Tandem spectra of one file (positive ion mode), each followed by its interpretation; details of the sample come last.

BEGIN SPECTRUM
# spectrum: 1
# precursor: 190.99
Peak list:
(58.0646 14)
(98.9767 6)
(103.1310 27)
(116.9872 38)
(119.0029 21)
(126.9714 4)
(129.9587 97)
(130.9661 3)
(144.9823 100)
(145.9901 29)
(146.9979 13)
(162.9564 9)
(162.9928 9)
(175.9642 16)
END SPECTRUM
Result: Likely inorganic or metal-containing ion. Confidence 0.80. Retention time: 1225 s.

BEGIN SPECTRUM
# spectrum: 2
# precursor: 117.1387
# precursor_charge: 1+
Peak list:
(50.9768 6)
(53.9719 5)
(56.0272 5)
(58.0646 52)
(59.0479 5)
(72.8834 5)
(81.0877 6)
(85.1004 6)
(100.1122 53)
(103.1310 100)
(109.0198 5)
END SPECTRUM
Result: Formula: undetermined. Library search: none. Retention time: 1226 s.

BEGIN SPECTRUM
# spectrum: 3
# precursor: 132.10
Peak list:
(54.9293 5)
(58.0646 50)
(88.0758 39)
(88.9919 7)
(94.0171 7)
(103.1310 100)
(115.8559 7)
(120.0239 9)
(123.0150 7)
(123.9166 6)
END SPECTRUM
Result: Formula: undetermined. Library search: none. Retention time: 1237 s.

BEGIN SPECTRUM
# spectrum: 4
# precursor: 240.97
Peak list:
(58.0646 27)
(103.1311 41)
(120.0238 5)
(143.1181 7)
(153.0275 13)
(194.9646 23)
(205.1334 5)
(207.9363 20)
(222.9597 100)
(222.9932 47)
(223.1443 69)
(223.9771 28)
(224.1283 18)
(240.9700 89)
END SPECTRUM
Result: Likely inorganic or metal-containing ion. Confidence 0.80. Retention time: 1240 s.

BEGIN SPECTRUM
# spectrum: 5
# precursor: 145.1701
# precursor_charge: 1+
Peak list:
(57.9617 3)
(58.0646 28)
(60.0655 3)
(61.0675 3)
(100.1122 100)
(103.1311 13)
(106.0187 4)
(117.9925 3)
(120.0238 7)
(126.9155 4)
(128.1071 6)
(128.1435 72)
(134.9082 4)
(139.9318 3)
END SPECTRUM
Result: Formula: undetermined. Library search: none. Retention time: 1242 s.

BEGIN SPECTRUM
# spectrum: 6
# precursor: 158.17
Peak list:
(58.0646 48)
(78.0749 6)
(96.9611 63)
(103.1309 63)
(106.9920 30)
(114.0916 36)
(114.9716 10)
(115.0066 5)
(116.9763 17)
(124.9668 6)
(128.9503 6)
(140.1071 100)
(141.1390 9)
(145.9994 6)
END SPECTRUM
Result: Formula: undetermined. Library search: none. Retention time: 1244 s.

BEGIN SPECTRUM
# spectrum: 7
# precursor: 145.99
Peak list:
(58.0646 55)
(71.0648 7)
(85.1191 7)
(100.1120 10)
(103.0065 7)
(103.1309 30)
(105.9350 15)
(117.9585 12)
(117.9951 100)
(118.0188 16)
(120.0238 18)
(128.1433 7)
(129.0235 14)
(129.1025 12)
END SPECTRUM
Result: Formula: undetermined. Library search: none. Retention time: 1250 s.

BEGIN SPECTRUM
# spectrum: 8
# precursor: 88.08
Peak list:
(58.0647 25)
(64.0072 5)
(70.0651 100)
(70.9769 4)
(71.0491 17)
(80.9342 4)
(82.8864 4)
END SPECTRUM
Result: Formula: undetermined. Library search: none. Retention time: 1252 s.

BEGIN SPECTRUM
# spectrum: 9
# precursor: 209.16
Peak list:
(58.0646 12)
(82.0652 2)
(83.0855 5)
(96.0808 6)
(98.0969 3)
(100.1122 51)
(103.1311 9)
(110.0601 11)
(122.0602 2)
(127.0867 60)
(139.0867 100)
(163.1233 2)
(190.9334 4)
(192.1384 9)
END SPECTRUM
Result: Formula: undetermined. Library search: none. Retention time: 1259 s.

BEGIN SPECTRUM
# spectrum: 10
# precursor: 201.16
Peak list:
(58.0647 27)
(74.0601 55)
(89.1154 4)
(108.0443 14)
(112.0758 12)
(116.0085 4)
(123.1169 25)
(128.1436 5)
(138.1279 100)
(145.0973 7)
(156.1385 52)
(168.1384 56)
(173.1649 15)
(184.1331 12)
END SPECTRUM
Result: Formula: undetermined. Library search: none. Retention time: 1272 s.

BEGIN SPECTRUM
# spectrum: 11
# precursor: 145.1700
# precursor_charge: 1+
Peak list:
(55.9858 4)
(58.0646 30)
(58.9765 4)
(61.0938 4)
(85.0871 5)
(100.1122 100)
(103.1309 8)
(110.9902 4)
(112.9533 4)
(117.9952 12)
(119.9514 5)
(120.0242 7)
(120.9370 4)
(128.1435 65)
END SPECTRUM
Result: Formula: undetermined. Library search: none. Retention time: 1277 s.

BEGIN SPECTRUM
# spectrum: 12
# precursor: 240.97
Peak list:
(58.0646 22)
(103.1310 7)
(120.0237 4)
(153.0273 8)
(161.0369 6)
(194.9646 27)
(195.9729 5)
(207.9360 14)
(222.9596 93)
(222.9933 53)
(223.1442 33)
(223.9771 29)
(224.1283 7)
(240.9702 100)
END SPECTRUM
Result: Likely inorganic or metal-containing ion. Confidence 0.80. Retention time: 1278 s.

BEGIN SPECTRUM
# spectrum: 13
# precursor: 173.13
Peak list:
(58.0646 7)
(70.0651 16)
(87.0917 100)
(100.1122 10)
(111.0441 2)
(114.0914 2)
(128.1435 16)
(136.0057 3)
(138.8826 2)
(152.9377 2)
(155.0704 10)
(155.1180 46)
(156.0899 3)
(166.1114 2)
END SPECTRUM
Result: Formula: undetermined. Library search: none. Retention time: 1279 s.

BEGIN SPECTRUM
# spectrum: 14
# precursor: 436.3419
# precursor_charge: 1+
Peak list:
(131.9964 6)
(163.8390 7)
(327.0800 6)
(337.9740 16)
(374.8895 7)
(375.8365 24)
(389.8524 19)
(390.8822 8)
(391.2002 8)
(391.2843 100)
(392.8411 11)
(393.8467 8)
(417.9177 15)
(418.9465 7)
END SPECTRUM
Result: Formula: undetermined. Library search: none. Retention time: 1283 s.

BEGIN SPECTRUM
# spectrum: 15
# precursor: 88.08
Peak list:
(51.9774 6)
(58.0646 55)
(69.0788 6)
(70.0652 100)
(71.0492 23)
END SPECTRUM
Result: Formula: undetermined. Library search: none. Retention time: 1285 s.

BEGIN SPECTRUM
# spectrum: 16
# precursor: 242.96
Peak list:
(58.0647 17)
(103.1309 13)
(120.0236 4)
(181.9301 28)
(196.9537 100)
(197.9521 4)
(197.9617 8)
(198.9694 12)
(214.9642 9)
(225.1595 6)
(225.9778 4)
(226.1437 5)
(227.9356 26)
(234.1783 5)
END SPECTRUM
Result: Likely inorganic or metal-containing ion. Confidence 0.80. Retention time: 1290 s.

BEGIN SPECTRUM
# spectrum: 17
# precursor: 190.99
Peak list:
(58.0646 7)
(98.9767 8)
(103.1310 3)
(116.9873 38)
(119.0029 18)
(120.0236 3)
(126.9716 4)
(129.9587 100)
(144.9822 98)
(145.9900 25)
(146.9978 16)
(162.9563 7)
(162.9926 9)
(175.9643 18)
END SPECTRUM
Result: Likely inorganic or metal-containing ion. Confidence 0.80. Retention time: 1291 s.

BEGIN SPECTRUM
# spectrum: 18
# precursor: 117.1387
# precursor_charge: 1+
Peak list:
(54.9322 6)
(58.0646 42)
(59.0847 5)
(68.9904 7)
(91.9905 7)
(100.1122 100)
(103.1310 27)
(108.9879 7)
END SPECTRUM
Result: Formula: undetermined. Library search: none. Retention time: 1295 s.

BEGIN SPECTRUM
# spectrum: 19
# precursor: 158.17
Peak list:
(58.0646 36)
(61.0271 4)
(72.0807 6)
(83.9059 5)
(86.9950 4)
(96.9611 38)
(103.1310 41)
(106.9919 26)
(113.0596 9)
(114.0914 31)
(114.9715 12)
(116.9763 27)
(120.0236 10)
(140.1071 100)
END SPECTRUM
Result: Formula: undetermined. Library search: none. Retention time: 1312 s.

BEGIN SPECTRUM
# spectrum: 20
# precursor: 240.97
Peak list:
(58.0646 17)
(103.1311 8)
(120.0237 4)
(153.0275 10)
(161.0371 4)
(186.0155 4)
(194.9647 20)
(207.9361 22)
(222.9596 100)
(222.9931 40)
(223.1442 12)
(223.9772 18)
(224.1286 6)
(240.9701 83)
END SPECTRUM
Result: Likely inorganic or metal-containing ion. Confidence 0.80. Retention time: 1314 s.

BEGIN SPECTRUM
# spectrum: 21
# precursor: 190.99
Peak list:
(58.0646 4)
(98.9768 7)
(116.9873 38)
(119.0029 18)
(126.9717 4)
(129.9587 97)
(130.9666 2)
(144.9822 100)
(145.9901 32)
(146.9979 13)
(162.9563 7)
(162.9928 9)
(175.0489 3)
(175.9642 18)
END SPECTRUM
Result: Likely inorganic or metal-containing ion. Confidence 0.80. Retention time: 1326 s.

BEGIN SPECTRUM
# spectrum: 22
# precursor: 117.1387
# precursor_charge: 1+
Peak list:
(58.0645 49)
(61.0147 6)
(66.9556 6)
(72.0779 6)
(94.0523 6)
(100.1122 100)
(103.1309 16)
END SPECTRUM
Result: Formula: undetermined. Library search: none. Retention time: 1329 s.

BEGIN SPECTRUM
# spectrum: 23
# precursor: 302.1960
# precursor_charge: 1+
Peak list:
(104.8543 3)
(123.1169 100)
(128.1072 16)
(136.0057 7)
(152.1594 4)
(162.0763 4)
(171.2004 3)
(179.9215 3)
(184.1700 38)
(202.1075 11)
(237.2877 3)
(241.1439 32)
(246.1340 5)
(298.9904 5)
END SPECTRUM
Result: Formula: undetermined. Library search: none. Retention time: 1339 s.

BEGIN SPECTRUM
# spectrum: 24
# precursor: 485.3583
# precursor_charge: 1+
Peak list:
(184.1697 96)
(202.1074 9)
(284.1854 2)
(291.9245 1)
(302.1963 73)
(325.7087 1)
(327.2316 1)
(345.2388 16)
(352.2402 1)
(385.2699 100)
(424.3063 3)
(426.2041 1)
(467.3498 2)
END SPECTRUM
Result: Formula: undetermined. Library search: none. Retention time: 1348 s.

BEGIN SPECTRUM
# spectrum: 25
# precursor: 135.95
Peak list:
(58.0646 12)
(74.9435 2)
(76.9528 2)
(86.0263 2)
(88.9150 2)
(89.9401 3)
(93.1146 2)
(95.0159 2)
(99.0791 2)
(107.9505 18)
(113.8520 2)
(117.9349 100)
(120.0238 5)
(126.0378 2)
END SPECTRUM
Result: Likely inorganic or metal-containing ion. Confidence 0.80. Retention time: 1356 s.

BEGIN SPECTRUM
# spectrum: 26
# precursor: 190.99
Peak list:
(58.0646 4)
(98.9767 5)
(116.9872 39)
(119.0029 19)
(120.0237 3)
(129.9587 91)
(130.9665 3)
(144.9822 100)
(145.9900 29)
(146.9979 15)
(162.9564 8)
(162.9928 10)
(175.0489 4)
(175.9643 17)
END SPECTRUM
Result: Likely inorganic or metal-containing ion. Confidence 0.80. Retention time: 1359 s.

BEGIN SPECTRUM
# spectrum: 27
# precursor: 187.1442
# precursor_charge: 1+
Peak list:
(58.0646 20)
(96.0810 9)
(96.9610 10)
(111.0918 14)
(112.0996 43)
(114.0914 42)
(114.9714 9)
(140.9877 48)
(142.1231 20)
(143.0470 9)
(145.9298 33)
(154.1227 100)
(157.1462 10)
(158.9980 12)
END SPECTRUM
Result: Formula: undetermined. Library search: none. Retention time: 1374 s.

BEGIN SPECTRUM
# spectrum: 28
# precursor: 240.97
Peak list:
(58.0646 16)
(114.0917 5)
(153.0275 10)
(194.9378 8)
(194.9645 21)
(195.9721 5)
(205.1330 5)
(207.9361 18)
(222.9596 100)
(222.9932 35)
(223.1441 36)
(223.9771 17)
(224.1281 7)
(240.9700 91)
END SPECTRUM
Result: Likely inorganic or metal-containing ion. Confidence 0.80. Retention time: 1384 s.

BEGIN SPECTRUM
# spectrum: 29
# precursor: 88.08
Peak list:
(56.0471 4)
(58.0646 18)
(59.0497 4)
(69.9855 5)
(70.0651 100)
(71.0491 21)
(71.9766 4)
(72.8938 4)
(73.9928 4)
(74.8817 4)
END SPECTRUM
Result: Formula: undetermined. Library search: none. Retention time: 1388 s.

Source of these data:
Source given for the study: environmental samples
Acquired on: LTQ Orbitrap Velos Pro
Sample metadata: microcosm type: biotic; material: stream water; time: day 14; health: hydraulic fracturing unimpacted; treatment: DBNPA biocide; setting: West Elk stream
Data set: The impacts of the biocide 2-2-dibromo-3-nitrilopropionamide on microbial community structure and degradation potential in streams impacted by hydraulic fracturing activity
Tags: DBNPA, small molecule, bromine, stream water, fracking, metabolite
